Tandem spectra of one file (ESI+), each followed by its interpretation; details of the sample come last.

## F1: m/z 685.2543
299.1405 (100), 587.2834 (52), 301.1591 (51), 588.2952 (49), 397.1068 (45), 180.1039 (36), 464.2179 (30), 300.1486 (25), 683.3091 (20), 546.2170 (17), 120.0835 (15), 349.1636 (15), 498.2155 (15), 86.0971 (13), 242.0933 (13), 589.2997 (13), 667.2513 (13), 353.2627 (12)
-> Neutral losses: H2O to 667.2513, H3PO4 to 587.2834. Low-mass fragments fit 86.0971 C5H12N+. RT 273 s.

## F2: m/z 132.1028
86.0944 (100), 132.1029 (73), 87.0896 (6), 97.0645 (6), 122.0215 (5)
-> Composition C6H14NO2+; not identified further. RT 293 s.

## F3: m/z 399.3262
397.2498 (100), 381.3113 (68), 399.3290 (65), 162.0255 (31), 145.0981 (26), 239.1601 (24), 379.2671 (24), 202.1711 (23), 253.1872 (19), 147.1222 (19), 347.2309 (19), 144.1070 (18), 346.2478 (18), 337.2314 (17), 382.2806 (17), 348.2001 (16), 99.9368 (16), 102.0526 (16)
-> Ion formula probably C27H43O2+. Some main peaks are unassigned, so the spectrum may be mixed. RT 305 s.

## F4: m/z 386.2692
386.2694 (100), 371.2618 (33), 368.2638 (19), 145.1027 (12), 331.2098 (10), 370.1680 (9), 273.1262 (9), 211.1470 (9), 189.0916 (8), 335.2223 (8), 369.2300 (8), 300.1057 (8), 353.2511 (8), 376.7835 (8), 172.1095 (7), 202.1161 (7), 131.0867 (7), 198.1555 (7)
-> Ion formula probably C24H36NO3+. RT 255 s.

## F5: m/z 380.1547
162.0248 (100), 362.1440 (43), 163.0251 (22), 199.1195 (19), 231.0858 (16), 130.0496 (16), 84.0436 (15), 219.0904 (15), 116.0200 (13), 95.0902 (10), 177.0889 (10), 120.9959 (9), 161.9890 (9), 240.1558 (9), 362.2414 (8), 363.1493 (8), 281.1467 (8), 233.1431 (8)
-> Neutral losses: H2O to 362.1440. RT 305 s.

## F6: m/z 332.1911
332.1947 (100, C16H30NO4S+ precursor), 267.1738 (98), 297.1864 (93), 164.0390 (84, C5H10NO3S+ (C11H20O lost)), 122.0273 (73), 269.1917 (64), 315.1639 (56, C16H27O4S+ (NH3 lost)), 211.1143 (49, C12H19OS+ (C4H11NO3 lost)), 251.1812 (44), 133.0983 (41), 259.2035 (38), 109.1036 (37, C8H13+), 269.1199 (36, C14H21O3S+ (C2H9NO lost)), 209.1537 (33, C13H21O2+ (C3H9NO2S lost)), 268.1818 (33), 202.1366 (31), 76.0211 (30), 151.1119 (30, C10H15O+ (C6H15NO3S lost))
-> Ion formula probably C16H30NO4S+. A better scan would help confirm this. Confidence 0.78. RT 250 s.

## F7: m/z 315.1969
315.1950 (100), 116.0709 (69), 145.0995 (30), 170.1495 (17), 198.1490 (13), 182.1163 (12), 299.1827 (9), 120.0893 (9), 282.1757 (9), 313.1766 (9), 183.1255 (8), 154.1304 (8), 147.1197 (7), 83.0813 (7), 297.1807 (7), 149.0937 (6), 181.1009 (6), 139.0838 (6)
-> Ion formula probably C20H27O3+. A better scan would help confirm this. Some main peaks are unassigned, so the spectrum may be mixed. RT 256 s.

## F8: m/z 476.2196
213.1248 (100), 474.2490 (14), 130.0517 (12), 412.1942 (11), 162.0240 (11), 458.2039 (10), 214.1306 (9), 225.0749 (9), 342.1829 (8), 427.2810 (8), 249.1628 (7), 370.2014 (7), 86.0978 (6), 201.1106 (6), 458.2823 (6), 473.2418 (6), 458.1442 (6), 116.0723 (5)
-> Low-mass fragments fit 116.0723 C5H10NO2+, 86.0978 C5H12N+. RT 261 s.

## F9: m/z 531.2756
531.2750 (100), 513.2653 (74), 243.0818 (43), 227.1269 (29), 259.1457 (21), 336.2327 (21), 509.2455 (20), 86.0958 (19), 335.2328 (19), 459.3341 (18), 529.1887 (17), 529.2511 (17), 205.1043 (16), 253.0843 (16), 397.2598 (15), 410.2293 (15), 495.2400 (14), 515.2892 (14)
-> Neutral losses: H2O to 513.2653. Low-mass fragments fit 86.0958 C5H12N+. Commonly read as 86.0958 (leucine or isoleucine immonium), though other structures fit. Tentative formulas, best first: C31H36FN4O3+ (score 0.13, explains 77%). RT 267 s.

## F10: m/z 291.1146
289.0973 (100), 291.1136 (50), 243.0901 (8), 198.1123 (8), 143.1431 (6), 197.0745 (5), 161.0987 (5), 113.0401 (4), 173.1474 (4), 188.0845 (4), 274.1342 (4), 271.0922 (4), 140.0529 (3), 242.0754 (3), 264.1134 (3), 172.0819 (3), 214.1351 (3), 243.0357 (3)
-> Ion formula probably C18H15N2O2+. A better scan would help confirm this. RT 287 s.

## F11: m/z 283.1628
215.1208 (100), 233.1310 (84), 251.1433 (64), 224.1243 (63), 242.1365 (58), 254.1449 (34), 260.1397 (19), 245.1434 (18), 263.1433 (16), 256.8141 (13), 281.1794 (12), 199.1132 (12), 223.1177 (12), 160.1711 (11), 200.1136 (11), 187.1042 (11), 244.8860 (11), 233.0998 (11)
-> Ion formula probably C12H24N2NaO4+. A better scan would help confirm this. Some main peaks are unassigned, so the spectrum may be mixed. RT 316 s.

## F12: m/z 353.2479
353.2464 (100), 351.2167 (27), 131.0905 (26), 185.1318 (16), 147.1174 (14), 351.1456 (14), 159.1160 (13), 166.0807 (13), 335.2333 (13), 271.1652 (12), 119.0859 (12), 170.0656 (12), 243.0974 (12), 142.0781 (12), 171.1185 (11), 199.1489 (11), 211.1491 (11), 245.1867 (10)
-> Composition C24H33O2+; not identified further. A better scan would help confirm this. RT 262 s.

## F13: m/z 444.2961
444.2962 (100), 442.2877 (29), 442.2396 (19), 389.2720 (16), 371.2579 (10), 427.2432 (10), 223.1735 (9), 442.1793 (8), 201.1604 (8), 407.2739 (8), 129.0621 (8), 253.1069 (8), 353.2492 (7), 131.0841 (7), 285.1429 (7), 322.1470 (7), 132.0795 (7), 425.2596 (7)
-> No confident match or formula. RT 257 s.

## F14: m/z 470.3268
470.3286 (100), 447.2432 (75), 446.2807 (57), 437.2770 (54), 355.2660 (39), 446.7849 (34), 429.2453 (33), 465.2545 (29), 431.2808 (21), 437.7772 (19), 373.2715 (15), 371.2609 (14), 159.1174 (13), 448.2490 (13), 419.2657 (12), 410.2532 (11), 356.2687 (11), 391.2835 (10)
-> Ion formula probably C29H44NO4+. This ion alone may not settle the call. Some main peaks are unassigned, so the spectrum may be mixed. RT 318 s.

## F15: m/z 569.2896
569.2874 (100, C28H45N2O8S+ precursor), 130.0519 (7, C5H8NO3+), 122.0267 (5, C3H8NO2S+), 567.3512 (5), 183.1160 (4, C14H15+), 144.1003 (4), 187.1101 (4, C8H15N2O3+), 119.0867 (4, C9H11+), 566.3390 (3), 145.1032 (3, C11H13+), 131.0874 (2, C10H11+), 187.1489 (2, C14H19+), 380.1763 (2), 567.2675 (2), 120.0856 (2, C5H14NS+), 329.1799 (2), 464.2125 (2, C24H34NO6S+ (C4H11NO2 lost)), 175.1490 (2, C13H19+)
-> [M+H]+ of C28H44N2O8S; a weak lead is leukotriene F4, CCCCCC=CCC=CC=CC=CC(SCC(NC(=O)CCC(N)C(=O)O)C(=O)O)C(O)CCCC(=O)O or something close to it. Confidence 0.68. RT 256 s.
Structure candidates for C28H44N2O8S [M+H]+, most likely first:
leukotriene F4, CCCCCC=CCC=CC=CC=CC(SCC(NC(=O)CCC(N)C(=O)O)C(=O)O)C(O)CCCC(=O)O (0.68)
something else (0.32)

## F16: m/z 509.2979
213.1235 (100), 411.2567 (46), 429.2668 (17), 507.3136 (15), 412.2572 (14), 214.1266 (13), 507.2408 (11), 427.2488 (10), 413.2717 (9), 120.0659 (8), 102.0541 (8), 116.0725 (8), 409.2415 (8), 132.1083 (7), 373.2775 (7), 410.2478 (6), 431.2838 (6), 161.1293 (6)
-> Low-mass fragments fit 120.0659 C4H10NO3+, 116.0725 C5H10NO2+, 102.0541 C4H8NO2+. RT 274 s.

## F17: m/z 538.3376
484.3067 (100, C29H42NO5+ (3 H2O lost)), 502.3188 (61, C29H44NO6+ (2 H2O lost)), 520.3375 (59), 538.3437 (58, C29H48NO8+ precursor), 337.2512 (48), 148.0661 (40), 503.3294 (33), 319.2454 (31), 195.1225 (30, C8H19O5+), 485.3000 (29), 338.2617 (24), 209.1355 (20, C16H17+), 213.1607 (18), 535.3496 (17), 519.3058 (15), 373.2796 (15), 132.1037 (15, C6H14NO2+), 131.0876 (14, C10H11+)
-> Ion formula probably C29H48NO8+. Class: Steroids and steroid derivatives. Confidence 0.83. RT 304 s.
Structure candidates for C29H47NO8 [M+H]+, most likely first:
Glu-CA, CC(CCC(=O)NC(CCC(=O)O)C(=O)O)C1CCC2C3C(O)CC4CC(O)CCC4(C)C3CC(O)C12C (0.15)
something else (0.85)

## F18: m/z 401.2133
401.2146 (100, C19H33N2O5S+ precursor), 308.1714 (96, C17H26NO2S+ (C2H7NO3 lost)), 280.1815 (49), 222.1854 (44, C14H24NO+ (C5H9NO4S lost)), 262.1777 (33), 245.1399 (28), 135.1177 (28, C10H15+), 261.1956 (24, C16H25N2O+ (C3H8O4S lost)), 383.2010 (24, C19H31N2O4S+ (H2O lost)), 175.1169 (22, C9H19OS+), 237.1532 (21, C11H25O3S+ (C8H8N2O2 lost)), 281.1792 (21), 181.1245 (18, C11H17O2+), 239.1722 (18), 154.0298 (17), 219.1452 (17), 133.1009 (17, C10H13+), 143.0901 (17, C8H15S+)
-> Likely formula C19H32N2O5S ([M+H]+, ion C19H33N2O5S+). A better scan would help confirm this. Confidence 0.71. RT 328 s.

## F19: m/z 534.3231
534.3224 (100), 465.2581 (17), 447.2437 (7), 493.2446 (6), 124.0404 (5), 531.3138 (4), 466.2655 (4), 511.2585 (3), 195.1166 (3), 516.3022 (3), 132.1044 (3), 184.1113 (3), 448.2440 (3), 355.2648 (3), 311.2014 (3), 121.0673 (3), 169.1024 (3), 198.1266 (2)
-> Neutral losses: C5H8 to 466.2655. Low-mass fragments fit 132.1044 C6H14NO2+. RT 315 s.

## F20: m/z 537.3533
537.3497 (100, C29H49N2O7+ precursor), 147.0824 (37, C10H11O+), 130.0499 (35, C5H8NO3+), 229.1564 (28, C11H21N2O3+), 535.3109 (27), 86.0957 (26, C5H12N+), 345.0746 (25), 429.2309 (22), 519.3504 (22, C29H47N2O6+ (H2O lost)), 501.3367 (21, C29H45N2O5+ (2 H2O lost)), 534.3350 (20), 132.1041 (19, C6H14NO2+), 159.1178 (19, C12H15+), 116.0702 (18, C5H10NO2+), 483.2674 (18), 319.2446 (18), 502.3416 (17), 173.1264 (17)
-> Ion formula probably C29H49N2O7+. Class: Steroids and steroid derivatives. Confidence 0.53. RT 258 s.

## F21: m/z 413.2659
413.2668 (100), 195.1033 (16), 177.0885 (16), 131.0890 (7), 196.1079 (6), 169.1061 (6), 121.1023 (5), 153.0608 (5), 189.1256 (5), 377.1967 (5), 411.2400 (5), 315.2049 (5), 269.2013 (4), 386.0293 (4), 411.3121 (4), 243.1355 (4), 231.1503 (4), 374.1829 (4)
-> Ion formula probably C24H38NaO4+. A better scan would help confirm this. RT 288 s.

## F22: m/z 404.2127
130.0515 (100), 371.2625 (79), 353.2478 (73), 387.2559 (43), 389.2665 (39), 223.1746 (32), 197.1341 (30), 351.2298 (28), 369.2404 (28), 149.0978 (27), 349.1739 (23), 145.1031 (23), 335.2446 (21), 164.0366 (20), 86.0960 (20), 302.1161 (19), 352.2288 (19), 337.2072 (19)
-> Ion formula probably C19H34NO6S+. A better scan would help confirm this. RT 268 s.

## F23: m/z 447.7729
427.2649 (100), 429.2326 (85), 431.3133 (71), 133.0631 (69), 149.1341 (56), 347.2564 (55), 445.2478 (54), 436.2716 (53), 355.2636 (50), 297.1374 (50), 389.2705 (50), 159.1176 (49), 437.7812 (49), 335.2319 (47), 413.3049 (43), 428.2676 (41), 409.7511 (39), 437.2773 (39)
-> Low-mass fragments fit 149.1341 C11H17+. RT 318 s.

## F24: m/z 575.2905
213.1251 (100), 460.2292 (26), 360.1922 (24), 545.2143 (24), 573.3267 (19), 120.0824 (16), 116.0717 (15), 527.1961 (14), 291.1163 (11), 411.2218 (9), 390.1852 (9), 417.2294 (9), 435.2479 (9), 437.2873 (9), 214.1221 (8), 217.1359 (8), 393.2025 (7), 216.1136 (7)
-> Low-mass fragments fit 116.0717 C5H10NO2+. RT 295 s.

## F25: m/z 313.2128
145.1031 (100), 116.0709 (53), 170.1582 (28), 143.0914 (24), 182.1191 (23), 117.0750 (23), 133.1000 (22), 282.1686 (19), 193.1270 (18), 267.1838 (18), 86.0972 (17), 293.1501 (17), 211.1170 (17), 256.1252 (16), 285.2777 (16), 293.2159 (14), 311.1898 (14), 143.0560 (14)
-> Ion formula probably C16H29N2O4+. RT 257 s.

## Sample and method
Organism or sample type: Mus musculus
Acquired on: maXis
Study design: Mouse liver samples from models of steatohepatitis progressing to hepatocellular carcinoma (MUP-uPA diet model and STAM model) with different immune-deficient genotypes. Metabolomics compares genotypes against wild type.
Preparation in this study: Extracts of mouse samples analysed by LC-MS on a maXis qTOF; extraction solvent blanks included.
Model: MUP-uPA
Genotype: Rag1 knockout
Project: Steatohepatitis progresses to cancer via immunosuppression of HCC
Keywords: HCC, NAFLD, NASH
MassIVE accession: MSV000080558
